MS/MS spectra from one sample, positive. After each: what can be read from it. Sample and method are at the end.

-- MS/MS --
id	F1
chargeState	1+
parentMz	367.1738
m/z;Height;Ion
93.069;150;C7H9+
95.085;110;C7H11+
107.085;144;C8H11+
109.064;280;C7H9O+
111.080;999;C7H11O+
125.096;192;C8H13O+
127.075;252;C7H11O2+
129.054;140;C6H9O3+
133.049;108;C5H9O4+
153.091;638;C9H13O2+
161.059;700;C10H9O2+
171.101;483;C9H15O3+
179.070;446;C10H11O3+
331.262;285;
Assignment: C19H27O7+; most likely C19H26O7 as [M+H]+. No structure assigned. tR 328 s.

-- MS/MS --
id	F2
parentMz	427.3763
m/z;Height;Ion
95.085;61;C7H11+
97.101;76;C7H13+
109.101;55;C8H13+
121.101;48;C9H13+
135.117;68;C10H15+
139.112;56;C9H15O+
149.132;63;C11H17+
153.127;46;C10H17O+
163.148;43;C12H19+
317.320;60;C23H41+
335.330;150;C23H43O+ loss of C3H8O3
409.310;67;
409.370;102;
427.379;999;C26H51O4+ precursor
Assignment: Tentatively the lipid MG 23:1 (C26H50O4, [M+H]+). tR 591 s.

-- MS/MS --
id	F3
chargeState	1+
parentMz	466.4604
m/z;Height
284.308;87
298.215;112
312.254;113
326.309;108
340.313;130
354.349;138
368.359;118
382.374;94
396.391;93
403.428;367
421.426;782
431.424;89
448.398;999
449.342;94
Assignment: Ion formula probably C30H60NO2+. This scan alone may not settle the call. Much of the strong signal is not assigned to this ion. tR 560 s.

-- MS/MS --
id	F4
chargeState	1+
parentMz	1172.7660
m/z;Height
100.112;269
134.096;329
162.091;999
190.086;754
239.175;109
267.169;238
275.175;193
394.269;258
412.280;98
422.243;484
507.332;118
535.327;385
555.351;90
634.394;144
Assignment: By mass alone: 134.096 C9H12N+, 100.112 C6H14N+. Formula: undetermined. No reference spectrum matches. tR 537 s.

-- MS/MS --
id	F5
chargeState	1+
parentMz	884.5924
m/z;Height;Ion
121.064;180;C8H9O+
131.070;112;C6H11O3+
133.086;999;C6H13O3+
147.080;183;C10H11O+
149.096;82;C10H13O+
163.111;51;C11H15O+
165.091;175;C10H13O2+
175.096;63;C8H15O4+
177.112;216;C8H17O4+
191.107;62;C12H15O2+
193.122;54;C12H17O2+
233.189;617;C16H25O+
259.205;88;C18H27O+
277.215;794;C18H29O2+
Assignment: C44H86NO16+; most likely C44H82O16 as [M+NH4]+. No structure assigned. tR 332 s.
Ranked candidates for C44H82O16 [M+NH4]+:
  CC(C)(C)CC(C)(C)c1ccc(OCCOCCOCCOCCOCCOCCOCCOCCOCCOCCOCCOCCOCCOCCOCCO)cc1, p=42%
  CCCCCCCCc1ccc(OCCOCCOCCOCCOCCOCCOCCOCCOCCOCCOCCOCCOCCOCCOCCO)cc1, p=12%
  none of these, p=46%

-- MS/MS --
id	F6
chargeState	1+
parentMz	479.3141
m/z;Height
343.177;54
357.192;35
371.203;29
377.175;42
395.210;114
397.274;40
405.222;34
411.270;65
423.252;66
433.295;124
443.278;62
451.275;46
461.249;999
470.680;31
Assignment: Ion formula probably C31H43O4+. This ion alone may not settle the call. Much of the strong signal is not assigned to this ion. tR 338 s.

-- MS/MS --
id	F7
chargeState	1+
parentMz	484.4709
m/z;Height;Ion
95.085;557;C7H11+
97.101;521;C7H13+
109.101;651;C8H13+
111.080;178;C7H11O+
111.116;323;C8H15+
123.116;415;C9H15+
125.132;179;C9H17+
137.132;258;C10H17+
147.080;999;
148.083;486;
151.148;174;C11H19+
153.091;266;C9H13O2+
171.101;190;C9H15O3+
466.459;222;C30H60NO2+ loss of H2O
Assignment: Ion formula probably C30H62NO3+. This ion alone may not settle the call. tR 562 s.

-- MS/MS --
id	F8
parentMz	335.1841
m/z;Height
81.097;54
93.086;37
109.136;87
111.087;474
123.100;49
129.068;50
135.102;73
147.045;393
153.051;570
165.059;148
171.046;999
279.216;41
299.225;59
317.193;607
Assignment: Composition C19H27O5+; not identified further. This ion alone may not settle the call. Much of the strong signal is not assigned to this ion. tR 474 s.

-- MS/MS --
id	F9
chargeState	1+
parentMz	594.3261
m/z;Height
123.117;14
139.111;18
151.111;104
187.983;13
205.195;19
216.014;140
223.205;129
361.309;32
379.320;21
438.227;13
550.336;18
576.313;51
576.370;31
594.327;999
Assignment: Precursor loses CO2 to 550.336. By mass alone: 151.111 C10H15O+, 139.111 C9H15O+, 123.117 C9H15+. Formula: undetermined. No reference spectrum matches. tR 605 s.

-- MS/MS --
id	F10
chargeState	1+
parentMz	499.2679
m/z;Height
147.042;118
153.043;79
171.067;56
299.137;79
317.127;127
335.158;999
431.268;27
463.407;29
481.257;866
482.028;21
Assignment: Precursor loses H2O to 481.257. Formula: undetermined. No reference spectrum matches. tR 429 s.

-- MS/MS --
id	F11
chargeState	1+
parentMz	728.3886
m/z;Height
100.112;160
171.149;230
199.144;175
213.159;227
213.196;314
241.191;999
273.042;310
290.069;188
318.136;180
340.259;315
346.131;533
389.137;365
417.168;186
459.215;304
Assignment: By mass alone: 171.149 C9H19N2O+, 100.112 C6H14N+. Formula: undetermined. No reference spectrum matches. tR 341 s.

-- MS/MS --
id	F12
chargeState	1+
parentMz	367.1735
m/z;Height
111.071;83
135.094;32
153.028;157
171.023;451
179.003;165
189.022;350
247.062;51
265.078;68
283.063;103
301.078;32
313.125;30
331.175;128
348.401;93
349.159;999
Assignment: Ion formula probably C19H27O7+. This scan alone may not settle the call. tR 288 s.

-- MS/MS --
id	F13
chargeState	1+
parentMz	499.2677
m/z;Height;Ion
91.054;72;C7H7+
105.070;23;
111.080;29;
119.085;122;C9H11+
133.101;999;C10H13+
147.080;851;C10H11O+
153.091;38;
Assignment: Ion formula probably C29H39O7+. tR 350 s.

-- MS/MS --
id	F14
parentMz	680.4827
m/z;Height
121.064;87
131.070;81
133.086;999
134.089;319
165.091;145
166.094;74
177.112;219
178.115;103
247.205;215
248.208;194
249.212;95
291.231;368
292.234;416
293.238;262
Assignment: [M+NH4]+ of C35H64O11; a weak lead is CCCCCCCCCc1ccc(OCCOCCOCCOCCOCCOCCOCCOCCOCCOCCO)cc1 or something close to it. The selected precursor is its M+2 isotope peak. tR 397 s.

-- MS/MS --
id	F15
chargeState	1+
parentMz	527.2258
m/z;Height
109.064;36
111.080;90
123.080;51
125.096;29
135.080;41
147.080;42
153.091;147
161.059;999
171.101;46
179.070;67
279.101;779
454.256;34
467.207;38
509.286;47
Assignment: Formula candidates: C29H35O9+ 0.81. Assuming C29H35O9+: peaks explained: 279.101 C18H15O3+, 179.070 C10H11O3+, 171.101 C9H15O3+, 161.059 C10H9O2+, 153.091 C9H13O2+, 147.080 C10H11O+, 135.080 C9H11O+, 123.080 C8H11O+, 111.080 C7H11O+. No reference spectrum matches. tR 233 s.

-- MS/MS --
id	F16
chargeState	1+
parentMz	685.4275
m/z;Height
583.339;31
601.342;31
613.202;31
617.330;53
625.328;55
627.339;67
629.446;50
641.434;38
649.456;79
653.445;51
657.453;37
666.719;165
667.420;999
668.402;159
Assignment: Precursor loses NH3 to 668.402. Formula candidates: C34H62N4O8P+ 0.12. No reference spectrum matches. tR 302 s.

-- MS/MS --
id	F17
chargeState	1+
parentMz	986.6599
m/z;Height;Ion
117.091;74;C6H13O2+
121.064;169;C8H9O+
131.070;129;C6H11O3+
133.086;999;C6H13O3+
147.080;180;C10H11O+
149.095;85;C10H13O+
163.111;56;C11H15O+
165.091;122;C10H13O2+
175.096;81;C8H15O4+
177.112;186;C8H17O4+
193.122;55;C12H17O2+
247.205;760;C17H27O+
273.220;82;C19H29O+
291.231;684;C19H31O2+
Assignment: Tentatively CCCCCCCCCc1ccc(OCCOCCOCCOCCOCCOCCOCCOCCOCCOCCOCCOCCOCCOCCOCCOCCOCCO)cc1 (C49H92O18, [M+NH4]+). tR 369 s.
Ranked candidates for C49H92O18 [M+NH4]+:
  CCCCCCCCCc1ccc(OCCOCCOCCOCCOCCOCCOCCOCCOCCOCCOCCOCCOCCOCCOCCOCCOCCO)cc1, p=60%
  none of these, p=40%

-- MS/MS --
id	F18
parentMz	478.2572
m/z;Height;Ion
393.369;27;
394.225;48;
414.218;61;
424.175;58;
432.281;41;
442.196;258;
459.492;120;
460.247;999;C29H34NO4+ loss of H2O
461.207;99;
Assignment: C29H36NO5+; most likely C29H35NO5 as [M+H]+. No structure assigned. This scan alone may not settle the call. tR 250 s.
Ranked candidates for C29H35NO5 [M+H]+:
  Cytochalasin A, C=C1C(C)C2C(Cc3ccccc3)NC(=O)C23OC(=O)C=CC(=O)CCCC(C)CC=CC3C1O, p=33%
  none of these, p=67%

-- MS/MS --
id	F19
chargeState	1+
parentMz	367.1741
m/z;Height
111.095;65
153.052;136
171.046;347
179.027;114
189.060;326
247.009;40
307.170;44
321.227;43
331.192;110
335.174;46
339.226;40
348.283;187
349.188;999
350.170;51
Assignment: Ion formula probably C19H27O7+. This scan alone may not settle the call. Much of the strong signal is not assigned to this ion. tR 215 s.

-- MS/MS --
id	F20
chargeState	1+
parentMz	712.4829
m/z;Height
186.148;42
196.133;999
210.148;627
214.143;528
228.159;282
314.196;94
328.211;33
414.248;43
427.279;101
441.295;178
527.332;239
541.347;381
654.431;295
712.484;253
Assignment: Formula: undetermined. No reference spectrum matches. tR 388 s.

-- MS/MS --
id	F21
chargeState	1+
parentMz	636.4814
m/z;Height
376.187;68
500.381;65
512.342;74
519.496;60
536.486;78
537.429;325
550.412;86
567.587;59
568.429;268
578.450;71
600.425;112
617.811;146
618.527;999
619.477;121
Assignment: Ion formula probably C37H66NO7+. tR 566 s.

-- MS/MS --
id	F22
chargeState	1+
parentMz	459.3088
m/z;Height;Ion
315.185;42;
333.351;59;
375.218;36;
391.277;24;
399.323;34;
403.198;80;
413.306;75;
415.423;32;
417.422;36;
423.365;153;
427.299;23;
431.419;37;
441.299;999;C28H41O4+ loss of H2O
442.326;93;
Assignment: Ion formula probably C28H43O5+. tR 501 s.

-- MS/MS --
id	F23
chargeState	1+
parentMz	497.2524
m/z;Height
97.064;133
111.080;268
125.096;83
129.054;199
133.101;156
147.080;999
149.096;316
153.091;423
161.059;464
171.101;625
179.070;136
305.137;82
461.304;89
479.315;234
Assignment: Formula candidates: C29H37O7+ 0.62. Assuming C29H37O7+: main product ions: 305.137 C17H21O5+, 179.070 C10H11O3+, 171.101 C9H15O3+, 161.059 C10H9O2+, 153.091 C9H13O2+, 149.096 C10H13O+, 147.080 C10H11O+, 133.101 C10H13+, 129.054 C6H9O3+, 125.096 C8H13O+, 111.080 C7H11O+, 97.064 C6H9O+. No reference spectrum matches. tR 304 s.

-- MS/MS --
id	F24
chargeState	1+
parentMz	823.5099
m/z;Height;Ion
275.158;44;
402.287;999;
549.368;440;
676.475;110;C40H62N5O4+
795.588;70;
805.574;77;
Assignment: Tentatively Ethylhexyl triazone, CCCCC(CC)COC(=O)c1ccc(Nc2nc(Nc3ccc(C(=O)OCC(CC)CCCC)cc3)nc(Nc3ccc(C(=O)OCC(CC)CCCC)cc3)n2)cc1 (C48H66N6O6, [M+H]+). tR 452 s.

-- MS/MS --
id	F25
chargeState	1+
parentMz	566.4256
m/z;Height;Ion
199.180;314;C11H23N2O+
227.175;999;C12H23N2O2+
267.243;67;C16H31N2O+
295.237;168;C17H31N2O2+
340.259;737;C18H34N3O3+
408.321;94;C23H42N3O3+
425.348;81;C23H45N4O3+
453.343;52;C24H45N4O4+
Assignment: [M+H]+ of C30H55N5O5; a weak lead is Viscumamide, CCC(C)C1NC(=O)C(CC(C)C)NC(=O)C(C(C)CC)NC(=O)C(CC(C)C)NC(=O)C(CC(C)C)NC1=O or something close to it. Class: Carboxylic acids and derivatives. tR 357 s.
Ranked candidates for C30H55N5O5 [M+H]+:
  CC(C)CC1NC(=O)C(CC(C)C)NC(=O)C(CC(C)C)NC(=O)C(CC(C)C)NC(=O)C(CC(C)C)NC1=O, p=19%
  Viscumamide, CCC(C)C1NC(=O)C(CC(C)C)NC(=O)C(C(C)CC)NC(=O)C(CC(C)C)NC(=O)C(CC(C)C)NC1=O, p=13%
  Clavatustide C, CCC(C)C1NC(=O)C(CC(C)C)NC(=O)C(CC(C)C)NC(=O)C(CC(C)C)NC(=O)C(C(C)CC)NC1=O, p=7%
  Cyclo-(L-Ile-Leu-Leu-Leu-Leu), CCC(C)C1NC(=O)C(CC(C)C)NC(=O)C(CC(C)C)NC(=O)C(CC(C)C)NC(=O)C(CC(C)C)NC1=O, p=7%
  none of these, p=54%

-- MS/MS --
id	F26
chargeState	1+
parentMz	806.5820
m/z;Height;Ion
97.100;57;C7H13+
99.116;66;C7H15+
117.091;341;C6H13O2+
129.091;68;C7H13O2+
131.070;64;C6H11O3+
131.106;75;C7H15O2+
133.086;999;C6H13O3+
135.101;56;C6H15O3+
141.164;131;C10H21+
177.112;409;C8H17O4+
185.189;78;C12H25O+
221.138;48;C10H21O5+
229.216;131;C14H29O2+
806.584;48;C39H84NO15+ precursor
Assignment: C39H84NO15+; most likely C39H80O15 as [M+NH4]+. No structure assigned. tR 355 s.
Ranked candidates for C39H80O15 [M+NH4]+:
  CCCCCCCCCCCOCCOCCOCCOCCOCCOCCOCCOCCOCCOCCOCCOCCOCCOCCO, p=43%
  none of these, p=57%

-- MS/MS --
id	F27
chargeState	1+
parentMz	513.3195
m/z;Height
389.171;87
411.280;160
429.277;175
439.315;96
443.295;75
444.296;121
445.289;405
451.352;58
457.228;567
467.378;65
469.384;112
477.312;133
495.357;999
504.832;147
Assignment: Composition C31H45O6+; not identified further. This scan alone may not settle the call. Much of the strong signal is not assigned to this ion. tR 564 s.

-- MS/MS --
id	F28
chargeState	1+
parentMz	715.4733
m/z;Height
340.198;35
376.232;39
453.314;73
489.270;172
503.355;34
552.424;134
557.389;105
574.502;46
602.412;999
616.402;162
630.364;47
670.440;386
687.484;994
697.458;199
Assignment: [M+H]+ of C38H62N6O7; a weak lead is Thermoactinoamide A, CCC(C)C1NC(=O)C(CC(C)C)NC(=O)C(CC(C)C)NC(=O)C(CC(C)C)NC(=O)C(C(C)C)NC(=O)C(Cc2ccc(O)cc2)NC1=O or something close to it. tR 324 s.

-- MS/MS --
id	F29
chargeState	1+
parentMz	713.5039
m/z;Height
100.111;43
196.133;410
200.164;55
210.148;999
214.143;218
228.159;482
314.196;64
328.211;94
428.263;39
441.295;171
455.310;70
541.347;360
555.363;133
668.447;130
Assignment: Precursor loses C2H7N to 668.447. Formula candidates: C37H69N4O9+ 0.35. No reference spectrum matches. tR 407 s.

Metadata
Source given for the study: soil microbial community
Instrument: LTQ Orbitrap Velos Pro
Preparation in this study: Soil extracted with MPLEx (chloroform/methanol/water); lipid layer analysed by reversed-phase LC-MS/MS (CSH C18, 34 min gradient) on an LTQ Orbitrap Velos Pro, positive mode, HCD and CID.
Material: arid grassland soil
Method: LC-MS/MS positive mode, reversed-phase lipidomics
Treatment: dry soil, no rewetting
Time: 0 min after wet-up
Data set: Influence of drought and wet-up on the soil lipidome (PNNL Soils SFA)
